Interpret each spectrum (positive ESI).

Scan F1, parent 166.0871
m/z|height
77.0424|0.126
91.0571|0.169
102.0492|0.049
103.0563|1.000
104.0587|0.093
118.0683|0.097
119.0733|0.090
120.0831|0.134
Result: Ion formula probably C9H12NO2+. Much of the strong signal is not assigned to this ion. RT 0.4 min.

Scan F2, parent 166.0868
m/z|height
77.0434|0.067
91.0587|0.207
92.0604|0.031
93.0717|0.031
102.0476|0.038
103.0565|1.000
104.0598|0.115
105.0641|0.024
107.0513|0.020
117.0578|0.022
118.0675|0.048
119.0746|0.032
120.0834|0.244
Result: Ion formula probably C9H12NO2+. Much of the strong signal is not assigned to this ion. RT 0.5 min.

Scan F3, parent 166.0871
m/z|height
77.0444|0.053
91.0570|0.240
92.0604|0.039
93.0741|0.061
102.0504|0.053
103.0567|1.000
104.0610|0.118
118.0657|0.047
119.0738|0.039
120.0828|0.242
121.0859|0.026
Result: Ion formula probably C9H12NO2+. Much of the strong signal is not assigned to this ion. RT 0.5 min.

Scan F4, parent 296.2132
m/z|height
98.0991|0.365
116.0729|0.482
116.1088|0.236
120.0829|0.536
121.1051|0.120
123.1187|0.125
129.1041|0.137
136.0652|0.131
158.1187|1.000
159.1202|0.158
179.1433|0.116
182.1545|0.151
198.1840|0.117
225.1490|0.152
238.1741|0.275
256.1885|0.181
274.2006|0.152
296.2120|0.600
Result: No confident formula. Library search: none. RT 0.7 min.

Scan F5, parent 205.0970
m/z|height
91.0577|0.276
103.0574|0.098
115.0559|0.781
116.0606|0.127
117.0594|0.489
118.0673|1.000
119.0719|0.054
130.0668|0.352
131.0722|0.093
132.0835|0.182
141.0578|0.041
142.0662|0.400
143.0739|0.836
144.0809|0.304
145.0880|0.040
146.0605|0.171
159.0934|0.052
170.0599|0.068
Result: Likely formula C11H12N2O2 ([M+H]+, ion C11H13N2O2+). Much of the strong signal is not assigned to this ion. RT 0.7 min.

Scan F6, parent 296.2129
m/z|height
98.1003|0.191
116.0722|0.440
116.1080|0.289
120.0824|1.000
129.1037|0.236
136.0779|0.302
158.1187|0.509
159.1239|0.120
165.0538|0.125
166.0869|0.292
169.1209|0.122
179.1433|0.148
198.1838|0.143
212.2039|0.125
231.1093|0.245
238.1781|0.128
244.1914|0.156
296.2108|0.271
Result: No confident formula. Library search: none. RT 0.7 min.

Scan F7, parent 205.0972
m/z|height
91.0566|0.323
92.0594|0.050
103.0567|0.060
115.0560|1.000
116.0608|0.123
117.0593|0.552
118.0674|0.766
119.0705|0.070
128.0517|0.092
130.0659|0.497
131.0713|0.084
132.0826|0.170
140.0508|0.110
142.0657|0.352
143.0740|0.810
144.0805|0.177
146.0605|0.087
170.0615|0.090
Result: Ion formula probably C11H13N2O2+. This scan alone may not settle the call. Much of the strong signal is not assigned to this ion. RT 0.7 min.

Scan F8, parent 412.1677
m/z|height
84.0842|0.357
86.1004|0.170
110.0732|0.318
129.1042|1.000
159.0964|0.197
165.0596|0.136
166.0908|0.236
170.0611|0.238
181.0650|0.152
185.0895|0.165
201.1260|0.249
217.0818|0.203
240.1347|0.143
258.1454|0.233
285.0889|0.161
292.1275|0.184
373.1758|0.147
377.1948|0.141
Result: No confident formula. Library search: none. RT 2.9 min.

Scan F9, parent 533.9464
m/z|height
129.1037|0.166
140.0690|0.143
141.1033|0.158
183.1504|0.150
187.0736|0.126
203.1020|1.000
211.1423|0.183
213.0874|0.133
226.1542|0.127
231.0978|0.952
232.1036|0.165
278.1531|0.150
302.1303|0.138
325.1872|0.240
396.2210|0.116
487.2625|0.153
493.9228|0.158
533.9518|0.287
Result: By mass alone: 141.1033 C7H13N2O+. No confident formula. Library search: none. RT 2.9 min.

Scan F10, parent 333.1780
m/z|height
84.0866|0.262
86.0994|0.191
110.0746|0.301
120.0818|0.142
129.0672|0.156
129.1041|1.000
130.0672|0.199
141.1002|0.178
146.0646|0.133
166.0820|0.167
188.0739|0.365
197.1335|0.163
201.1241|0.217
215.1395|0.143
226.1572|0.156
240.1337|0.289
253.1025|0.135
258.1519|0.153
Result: Ion formula probably C16H26N2NaO4+. This scan alone may not settle the call. Much of the strong signal is not assigned to this ion. RT 3.1 min.

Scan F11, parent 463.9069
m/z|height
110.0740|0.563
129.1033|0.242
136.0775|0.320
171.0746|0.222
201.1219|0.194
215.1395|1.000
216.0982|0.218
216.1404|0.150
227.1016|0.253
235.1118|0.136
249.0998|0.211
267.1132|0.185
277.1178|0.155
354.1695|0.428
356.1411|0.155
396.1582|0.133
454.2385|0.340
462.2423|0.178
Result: By mass alone: 129.1033 C6H13N2O+. No confident formula. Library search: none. RT 3.1 min.

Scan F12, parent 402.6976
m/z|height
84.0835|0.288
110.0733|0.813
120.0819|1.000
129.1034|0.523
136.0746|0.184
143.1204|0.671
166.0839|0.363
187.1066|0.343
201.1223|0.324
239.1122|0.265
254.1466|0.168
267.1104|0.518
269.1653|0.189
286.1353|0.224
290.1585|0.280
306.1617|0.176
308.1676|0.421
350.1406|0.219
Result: By mass alone: 120.0819 C8H10N+. No confident formula. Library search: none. RT 3.1 min.

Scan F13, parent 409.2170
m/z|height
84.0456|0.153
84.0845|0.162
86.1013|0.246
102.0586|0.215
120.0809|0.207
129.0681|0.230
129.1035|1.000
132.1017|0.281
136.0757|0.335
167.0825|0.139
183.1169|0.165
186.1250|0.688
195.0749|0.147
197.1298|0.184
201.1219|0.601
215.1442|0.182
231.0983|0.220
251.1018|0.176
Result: By mass alone: 120.0809 C8H10N+. No confident formula. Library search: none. RT 3.1 min.

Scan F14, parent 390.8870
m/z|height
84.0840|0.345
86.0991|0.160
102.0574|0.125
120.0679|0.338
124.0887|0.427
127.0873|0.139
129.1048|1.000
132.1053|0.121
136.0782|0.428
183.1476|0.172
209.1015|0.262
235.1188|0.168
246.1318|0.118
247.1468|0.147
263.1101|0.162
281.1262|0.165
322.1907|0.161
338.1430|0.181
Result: By mass alone: 127.0873 C6H11N2O+. No confident formula. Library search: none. RT 3.2 min.

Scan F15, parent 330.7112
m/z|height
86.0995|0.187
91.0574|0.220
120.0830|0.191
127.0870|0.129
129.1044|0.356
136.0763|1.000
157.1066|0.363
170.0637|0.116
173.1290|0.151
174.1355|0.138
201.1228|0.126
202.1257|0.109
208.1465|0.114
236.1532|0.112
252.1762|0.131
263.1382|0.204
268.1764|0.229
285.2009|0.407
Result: By mass alone: 127.0870 C6H11N2O+. No confident formula. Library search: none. RT 3.2 min.

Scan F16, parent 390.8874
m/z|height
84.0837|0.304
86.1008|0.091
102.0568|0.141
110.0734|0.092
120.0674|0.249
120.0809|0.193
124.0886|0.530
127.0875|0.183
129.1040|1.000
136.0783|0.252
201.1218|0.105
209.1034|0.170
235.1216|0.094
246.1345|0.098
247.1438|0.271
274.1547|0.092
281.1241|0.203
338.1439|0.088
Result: By mass alone: 127.0875 C6H11N2O+, 120.0809 C8H10N+. No confident formula. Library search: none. RT 3.2 min.

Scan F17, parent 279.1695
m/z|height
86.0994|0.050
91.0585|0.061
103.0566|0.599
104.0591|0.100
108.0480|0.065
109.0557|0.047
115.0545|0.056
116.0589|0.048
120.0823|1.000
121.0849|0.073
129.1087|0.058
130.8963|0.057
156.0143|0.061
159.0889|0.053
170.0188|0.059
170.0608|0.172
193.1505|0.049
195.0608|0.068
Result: Likely formula C15H22N2O3 ([M+H]+, ion C15H23N2O3+). Much of the strong signal is not assigned to this ion. RT 3.2 min.

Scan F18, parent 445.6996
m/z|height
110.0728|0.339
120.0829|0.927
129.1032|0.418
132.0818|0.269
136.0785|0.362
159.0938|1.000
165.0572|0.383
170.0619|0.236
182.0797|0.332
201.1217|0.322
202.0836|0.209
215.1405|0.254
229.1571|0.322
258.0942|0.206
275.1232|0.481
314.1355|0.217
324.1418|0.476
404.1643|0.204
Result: By mass alone: 132.0818 C9H10N+, 129.1032 C6H13N2O+. No confident formula. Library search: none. RT 3.3 min.

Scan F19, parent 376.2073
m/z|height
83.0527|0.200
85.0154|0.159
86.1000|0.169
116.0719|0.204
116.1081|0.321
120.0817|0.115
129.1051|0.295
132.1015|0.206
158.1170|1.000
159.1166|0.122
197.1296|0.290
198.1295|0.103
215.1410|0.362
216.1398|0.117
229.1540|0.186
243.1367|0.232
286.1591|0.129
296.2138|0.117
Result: By mass alone: 159.1166 C12H15+, 120.0817 C8H10N+. No confident formula. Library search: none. RT 3.4 min.

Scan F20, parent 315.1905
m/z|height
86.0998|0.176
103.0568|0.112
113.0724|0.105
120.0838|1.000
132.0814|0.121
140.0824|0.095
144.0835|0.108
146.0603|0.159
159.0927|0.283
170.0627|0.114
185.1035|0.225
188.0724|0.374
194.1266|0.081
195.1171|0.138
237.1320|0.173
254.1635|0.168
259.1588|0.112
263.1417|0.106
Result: By mass alone: 132.0814 C9H10N+. No confident formula. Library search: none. RT 3.5 min.

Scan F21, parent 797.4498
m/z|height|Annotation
212.1030|0.169|C9H14N3O3+
214.1186|0.200|C9H16N3O3+
325.1866|0.130|
326.1783|0.059|C9H24N7O6+
374.2069|0.075|
454.2237|0.085|
471.2526|1.000|C15H35N8O9+
472.2572|0.353|
473.2566|0.067|
521.2704|0.067|
538.2964|0.059|
584.3426|0.127|
585.3450|0.056|
623.3856|0.049|
651.3833|0.237|
652.3823|0.053|
741.3585|0.064|
797.4510|0.441|C35H61N10O11+ (precursor)
Result: Ion formula probably C35H61N10O11+. RT 3.6 min.

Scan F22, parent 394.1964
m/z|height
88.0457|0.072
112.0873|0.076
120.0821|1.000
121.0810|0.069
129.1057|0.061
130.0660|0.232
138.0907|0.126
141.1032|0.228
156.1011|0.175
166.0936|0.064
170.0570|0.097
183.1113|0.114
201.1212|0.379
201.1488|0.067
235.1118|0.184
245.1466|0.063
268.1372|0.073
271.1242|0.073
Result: Ion formula probably C19H28N3O6+. RT 3.6 min.

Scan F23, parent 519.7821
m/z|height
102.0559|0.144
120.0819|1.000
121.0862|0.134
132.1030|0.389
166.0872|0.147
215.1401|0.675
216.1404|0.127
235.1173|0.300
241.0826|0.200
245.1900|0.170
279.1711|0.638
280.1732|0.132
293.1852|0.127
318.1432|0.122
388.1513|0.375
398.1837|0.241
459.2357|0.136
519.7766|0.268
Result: By mass alone: 166.0872 C9H12NO2+, 102.0559 C4H8NO2+. No confident formula. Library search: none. RT 4.0 min.

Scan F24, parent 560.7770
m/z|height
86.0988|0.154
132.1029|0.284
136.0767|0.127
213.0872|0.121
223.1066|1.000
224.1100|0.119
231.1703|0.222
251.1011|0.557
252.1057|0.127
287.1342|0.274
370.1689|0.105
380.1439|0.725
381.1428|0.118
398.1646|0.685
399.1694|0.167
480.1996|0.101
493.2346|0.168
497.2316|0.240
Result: By mass alone: 136.0767 C8H10NO+, 132.1029 C6H14NO2+. No confident formula. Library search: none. RT 4.0 min.

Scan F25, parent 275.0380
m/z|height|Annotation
89.0431|0.049|
123.0022|0.142|
124.0084|0.116|C7H5Cl+•
124.9975|0.035|
128.0642|0.076|
129.0704|0.093|C10H9+
132.9606|0.037|
134.9587|0.025|
158.9772|1.000|C7H5Cl2+
159.9806|0.082|
160.9746|0.627|
162.0251|0.039|
202.0749|0.032|
203.0813|0.037|
204.0923|0.027|
205.0971|0.034|
225.0451|0.032|
238.0533|0.025|
Result: Ion formula probably C16H13Cl2+. Another ion of the same compound would help confirm this. RT 4.5 min.

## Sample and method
Sample origin: Homo sapiens
MS platform: maXis
Method: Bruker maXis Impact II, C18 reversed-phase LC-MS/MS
Extract: ethyl acetate and methanol
Clinical group: cystic fibrosis
Material: sputum
Data set: Longitudinal CF Sputum Samples
Keywords: Cystic Fibrosis
Accession: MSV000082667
